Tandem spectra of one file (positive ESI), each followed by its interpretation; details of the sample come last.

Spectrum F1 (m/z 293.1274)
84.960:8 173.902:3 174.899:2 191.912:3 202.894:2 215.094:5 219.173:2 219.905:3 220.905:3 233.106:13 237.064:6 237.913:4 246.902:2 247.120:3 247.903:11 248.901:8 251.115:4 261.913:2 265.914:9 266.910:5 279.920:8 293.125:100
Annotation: Mass differences fit C4H8 to 237.064, C2H4O2 to 233.106. It comes off at 13.3 min.

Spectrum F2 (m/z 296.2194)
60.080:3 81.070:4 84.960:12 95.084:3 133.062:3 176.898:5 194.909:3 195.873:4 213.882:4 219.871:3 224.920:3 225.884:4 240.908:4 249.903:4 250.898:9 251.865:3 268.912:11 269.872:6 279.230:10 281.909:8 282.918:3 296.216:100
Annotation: No confident match or formula. It comes off at 13.3 min.

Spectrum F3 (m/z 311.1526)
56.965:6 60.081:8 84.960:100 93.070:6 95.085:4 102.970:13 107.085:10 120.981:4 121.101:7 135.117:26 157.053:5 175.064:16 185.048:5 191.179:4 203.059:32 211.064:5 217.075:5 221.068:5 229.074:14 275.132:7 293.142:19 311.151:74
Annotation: Mass differences fit H2O to 293.142. It comes off at 13.3 min.

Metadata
Sample origin: Mus musculus
MS platform: Q Exactive HF
Material: pancreatic islets
Dataset: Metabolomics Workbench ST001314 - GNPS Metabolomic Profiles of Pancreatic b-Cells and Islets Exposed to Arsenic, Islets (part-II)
